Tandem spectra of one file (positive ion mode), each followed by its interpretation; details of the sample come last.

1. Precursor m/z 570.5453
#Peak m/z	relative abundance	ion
83.0860	5.9	C6H11+
95.0847	9.6	C7H11+
254.2841	9.8	C17H36N+
266.2855	30.9
268.2628	8.5	C17H34NO+
284.2949	49.4	C18H38NO+
285.2980	9.6
302.3058	5.9	C18H40NO2+
534.5253	18.0	C35H68NO2+
535.5265	8.7
552.5344	100.0	C35H70NO3+
553.5391	35.7
554.5359	5.7
570.5457	67.3	precursor
Call: A weak lead: Cer 35:0;O3, C35H71NO4, [M+H]+. (p = 0.52). Eluted at 8.4 min.

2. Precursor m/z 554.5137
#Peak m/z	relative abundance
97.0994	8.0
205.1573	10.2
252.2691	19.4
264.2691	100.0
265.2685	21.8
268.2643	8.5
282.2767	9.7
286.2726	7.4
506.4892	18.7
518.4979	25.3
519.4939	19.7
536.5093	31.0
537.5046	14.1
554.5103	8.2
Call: Ion formula C34H68NO4+; adduct and structure open. A better scan would help confirm this. Eluted at 8.5 min.

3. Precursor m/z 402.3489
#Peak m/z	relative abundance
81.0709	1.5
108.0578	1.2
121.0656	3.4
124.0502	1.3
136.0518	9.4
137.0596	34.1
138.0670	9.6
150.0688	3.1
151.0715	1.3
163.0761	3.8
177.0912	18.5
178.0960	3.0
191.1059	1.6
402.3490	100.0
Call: Candidate ion formulas, none certain: C23H49NO2P+ (67% of fragment height). Eluted at 8.5 min.

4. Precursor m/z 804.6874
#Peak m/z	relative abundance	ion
281.2436	3.6
283.2624	100.0	C18H35O2+
284.2675	13.4
311.2944	72.8	C20H39O2+
312.2979	15.8
325.2729	3.1
804.6920	33.0	precursor
Call: Tentatively CCCCCCCCCCCCCCCCCC(=O)OCCOCCOCCOCCOCCOCCOC(=O)CCCCCCCCCCCCCCC or a related isomer (C46H90O9, [M+NH4]+). (p = 0.52). Eluted at 8.5 min.
Chance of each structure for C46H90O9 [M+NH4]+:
  43% CCCCCCCCCCCCCCCCCC(=O)OCCOCCOCCOCCOCCOCCOC(=O)CCCCCCCCCCCCCCC
  57% not listed

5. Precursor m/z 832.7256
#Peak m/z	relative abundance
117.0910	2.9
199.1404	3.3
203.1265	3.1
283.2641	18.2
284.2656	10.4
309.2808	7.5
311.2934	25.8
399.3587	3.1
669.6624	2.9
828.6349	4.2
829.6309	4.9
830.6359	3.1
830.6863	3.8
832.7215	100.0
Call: Small ions: 117.0910 C6H13O2+. Eluted at 8.6 min.

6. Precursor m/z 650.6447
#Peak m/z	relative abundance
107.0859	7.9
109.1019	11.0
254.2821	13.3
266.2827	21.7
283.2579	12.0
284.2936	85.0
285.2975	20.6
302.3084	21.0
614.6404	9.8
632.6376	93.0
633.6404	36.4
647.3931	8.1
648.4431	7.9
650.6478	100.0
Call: Small ions: 107.0859 C8H11+. Eluted at 8.7 min.

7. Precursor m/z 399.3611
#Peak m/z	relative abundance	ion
81.0682	8.1
95.0537	5.5
97.0642	16.9	C6H9O+
107.0859	4.1	C8H11+
109.0649	21.6	C7H9O+
111.1179	4.1
123.0813	3.1
131.0849	4.1	C10H11+
143.0868	4.4
163.1478	3.1	C12H19+
381.3584	6.0
397.3849	5.6
397.4225	3.8
399.3618	100.0	precursor
Call: C28H47O+; most likely C28H46O as [M+H]+. No structure assigned. Class: Steroids and steroid derivatives. (p = 0.74). Eluted at 8.9 min.
Chance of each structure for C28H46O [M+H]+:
  35% CCC(C)CCCC(C)C1CCC2C3CCC4=CC(=O)CCC4(C)C3CCC12C
  9% campest-4-en-3-one, CC(C)C(C)CCC(C)C1CCC2C3CCC4=CC(=O)CCC4(C)C3CCC12C
  8% CC(C)CCCC(C)C1CCC2C3C(C)CC4=CC(=O)CCC4(C)C3CCC12C
  6% CCC(CCCC(C)C)C1CCC2C3CCC4=CC(=O)CCC4(C)C3CCC12C
  42% not listed

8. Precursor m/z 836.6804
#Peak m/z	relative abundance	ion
98.9839	4.6
227.2009	24.3	C14H27O2+
255.2323	92.0	C16H31O2+
256.2359	14.5
283.2642	100.0
284.2679	15.5
311.2935	20.6	C20H39O2+
312.2977	7.0
387.3122	3.7
836.6812	54.7	precursor
Call: Tentative composition C46H94NO11+. (p = 0.64). Eluted at 8.9 min.

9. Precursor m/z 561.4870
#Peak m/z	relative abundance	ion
81.0706	20.2	C6H9+
95.0845	27.2	C7H11+
109.1018	32.1	C8H13+
111.1157	10.7
123.1160	21.0	C9H15+
124.0870	23.1
137.1319	10.8	C10H17+
243.2129	12.9
261.2158	12.2
262.2544	15.0
265.2533	16.6	C18H33O+
279.2326	100.0	C18H31O2+
280.2306	12.1
544.4929	11.9
Call: Tentative composition C36H65O4+. (p = 0.70). Eluted at 8.9 min.

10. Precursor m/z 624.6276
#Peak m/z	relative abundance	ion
81.0699	14.6	C6H9+
254.2887	9.1
266.2871	26.9
283.2619	12.3	C18H35O2+
284.2957	27.2	C18H38NO+
285.2990	13.9
302.3024	10.5
340.2869	12.3
340.3567	24.3	C22H46NO+
606.5607	6.5
606.6198	100.0	C40H80NO2+
607.6230	34.2
622.0377	17.2
624.6307	45.3	precursor
Call: Likely the lipid Cer 40:0;O2 (C40H81NO3, [M+H]+). (p = 0.74). Eluted at 9.0 min.

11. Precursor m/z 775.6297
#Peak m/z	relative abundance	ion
227.2007	18.2	C14H27O2+
255.2315	100.0	C16H31O2+
256.2371	10.7
283.2634	94.1	C18H35O2+
284.2674	22.0
309.2773	3.6
311.2967	19.7
Call: Tentative composition C44H87O10+. This ion alone may not settle the call. (p = 0.67). Eluted at 9.1 min.

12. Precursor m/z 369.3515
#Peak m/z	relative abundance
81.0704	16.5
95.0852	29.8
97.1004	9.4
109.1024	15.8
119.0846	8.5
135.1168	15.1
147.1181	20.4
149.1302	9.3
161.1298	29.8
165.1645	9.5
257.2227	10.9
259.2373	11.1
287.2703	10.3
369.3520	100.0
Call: Ion formula C27H45+; adduct and structure open. A better scan would help confirm this. Eluted at 9.1 min.

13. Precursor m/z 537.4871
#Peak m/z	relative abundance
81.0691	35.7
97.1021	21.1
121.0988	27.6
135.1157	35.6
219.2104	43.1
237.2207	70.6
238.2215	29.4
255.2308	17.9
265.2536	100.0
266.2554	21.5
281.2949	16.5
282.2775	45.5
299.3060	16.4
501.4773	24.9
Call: Ion formula C34H65O4+; adduct and structure open. Eluted at 9.3 min.

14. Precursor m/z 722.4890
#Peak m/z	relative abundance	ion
251.0471	11.3	C12H12O4P+
307.1078	5.9	C16H20O4P+
327.0798	34.5
328.0799	5.9
383.1418	20.3
439.2033	44.0	C26H32O4P+
440.2085	12.9
495.2658	74.6	C30H40O4P+
496.2697	20.9
551.3271	17.0	C34H48O4P+
607.3904	23.6	C38H56O4P+
663.4509	100.0	C42H64O4P+
664.4570	44.2
665.4557	9.0
Call: Tentative composition C44H69NO5P+. (p = 0.58). Eluted at 9.3 min.

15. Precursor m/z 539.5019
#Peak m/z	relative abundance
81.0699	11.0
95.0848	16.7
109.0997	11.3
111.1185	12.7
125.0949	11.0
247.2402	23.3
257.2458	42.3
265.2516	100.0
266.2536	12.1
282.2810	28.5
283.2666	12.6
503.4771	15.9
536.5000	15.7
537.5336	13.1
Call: Ion formula C34H67O4+; adduct and structure open. A better scan would help confirm this. Eluted at 9.9 min.

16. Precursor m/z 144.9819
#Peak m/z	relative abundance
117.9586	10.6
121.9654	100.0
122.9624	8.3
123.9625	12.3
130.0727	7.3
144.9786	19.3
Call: Reads as inorganic or metal-containing ion. (p = 0.65). Eluted at 10.1 min.

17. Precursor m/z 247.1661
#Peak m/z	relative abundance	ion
88.0745	7.3
107.0633	5.5
124.0264	5.2
124.0863	100.0	C6H10N3+
125.0819	4.9	C5H9N4+
148.0857	14.3
165.1112	20.6
166.1144	4.9
167.9976	5.0
188.1398	5.0
189.1086	4.1
206.1436	5.5
221.8164	5.6
245.2113	9.8
Call: Ion formula C12H19N6+; adduct and structure open. A better scan would help confirm this. (p = 0.97). Eluted at 10.1 min.

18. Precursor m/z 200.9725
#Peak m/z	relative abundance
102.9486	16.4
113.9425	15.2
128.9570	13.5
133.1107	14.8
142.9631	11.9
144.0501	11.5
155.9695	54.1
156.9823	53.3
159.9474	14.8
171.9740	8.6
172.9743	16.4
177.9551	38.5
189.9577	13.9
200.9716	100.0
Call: Reads as inorganic or metal-containing ion. (p = 0.65). Eluted at 10.2 min.

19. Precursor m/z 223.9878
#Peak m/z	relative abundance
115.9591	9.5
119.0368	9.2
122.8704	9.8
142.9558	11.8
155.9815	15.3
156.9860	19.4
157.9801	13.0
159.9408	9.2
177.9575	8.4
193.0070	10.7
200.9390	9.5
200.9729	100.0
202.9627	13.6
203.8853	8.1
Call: Reads as inorganic or metal-containing ion. (p = 0.65). Eluted at 10.2 min.

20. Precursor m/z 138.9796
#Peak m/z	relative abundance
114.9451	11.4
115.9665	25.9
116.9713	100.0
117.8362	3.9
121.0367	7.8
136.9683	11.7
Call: Reads as inorganic or metal-containing ion. A better scan would help confirm this. (p = 0.78). Eluted at 10.2 min.

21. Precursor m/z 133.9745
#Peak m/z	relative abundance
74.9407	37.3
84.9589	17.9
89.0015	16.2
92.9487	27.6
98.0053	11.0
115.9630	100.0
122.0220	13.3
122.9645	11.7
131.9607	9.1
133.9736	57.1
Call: Reads as inorganic or metal-containing ion. (p = 0.80). Eluted at 10.2 min.

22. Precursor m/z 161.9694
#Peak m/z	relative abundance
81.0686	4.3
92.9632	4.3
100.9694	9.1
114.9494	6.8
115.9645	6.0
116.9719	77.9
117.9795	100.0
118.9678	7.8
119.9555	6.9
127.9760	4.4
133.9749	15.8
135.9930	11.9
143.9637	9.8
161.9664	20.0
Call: Reads as inorganic or metal-containing ion. (p = 0.80). Eluted at 10.3 min.

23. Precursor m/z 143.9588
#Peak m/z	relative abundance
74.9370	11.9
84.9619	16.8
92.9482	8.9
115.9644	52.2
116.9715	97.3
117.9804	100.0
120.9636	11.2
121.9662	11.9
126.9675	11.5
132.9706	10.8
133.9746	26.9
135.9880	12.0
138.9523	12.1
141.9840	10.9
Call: Reads as inorganic or metal-containing ion. (p = 0.80). Eluted at 10.3 min.

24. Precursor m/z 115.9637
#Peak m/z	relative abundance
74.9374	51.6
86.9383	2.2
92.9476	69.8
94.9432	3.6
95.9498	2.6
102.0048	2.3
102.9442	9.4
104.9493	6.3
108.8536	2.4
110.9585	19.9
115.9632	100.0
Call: Reads as inorganic or metal-containing ion. (p = 0.80). Eluted at 10.3 min.

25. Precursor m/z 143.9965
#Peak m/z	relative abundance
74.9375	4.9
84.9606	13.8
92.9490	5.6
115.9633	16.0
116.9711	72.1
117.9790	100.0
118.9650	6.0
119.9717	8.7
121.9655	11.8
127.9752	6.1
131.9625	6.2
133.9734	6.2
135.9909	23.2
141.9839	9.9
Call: Reads as inorganic or metal-containing ion. (p = 0.80). Eluted at 10.3 min.

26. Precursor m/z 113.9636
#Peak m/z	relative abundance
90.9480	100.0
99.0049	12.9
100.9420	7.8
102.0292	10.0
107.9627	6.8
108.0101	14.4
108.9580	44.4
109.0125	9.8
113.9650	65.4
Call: Reads as inorganic or metal-containing ion. (p = 0.80). Eluted at 10.3 min.

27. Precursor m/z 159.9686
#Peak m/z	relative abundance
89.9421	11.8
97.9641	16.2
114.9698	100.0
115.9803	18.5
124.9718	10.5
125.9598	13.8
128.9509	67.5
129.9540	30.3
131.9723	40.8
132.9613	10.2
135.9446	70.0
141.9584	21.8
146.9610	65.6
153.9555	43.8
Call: Reads as inorganic or metal-containing ion. (p = 0.80). Eluted at 10.3 min.

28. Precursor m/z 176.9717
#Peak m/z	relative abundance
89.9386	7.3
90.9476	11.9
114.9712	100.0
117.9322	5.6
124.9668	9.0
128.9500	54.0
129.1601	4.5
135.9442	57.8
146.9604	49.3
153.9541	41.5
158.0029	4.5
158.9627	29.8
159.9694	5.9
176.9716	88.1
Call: Reads as inorganic or metal-containing ion. (p = 0.80). Eluted at 10.4 min.

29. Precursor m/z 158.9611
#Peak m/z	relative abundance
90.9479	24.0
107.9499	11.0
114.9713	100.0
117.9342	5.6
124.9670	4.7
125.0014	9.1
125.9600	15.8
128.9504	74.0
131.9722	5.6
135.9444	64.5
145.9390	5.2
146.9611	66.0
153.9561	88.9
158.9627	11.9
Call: Reads as inorganic or metal-containing ion. (p = 0.80). Eluted at 10.4 min.

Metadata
Organism: Homo sapiens
Mass spectrometer: maXis
Sample: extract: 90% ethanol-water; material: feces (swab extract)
Title: AMG Veg 500 09222016
Repository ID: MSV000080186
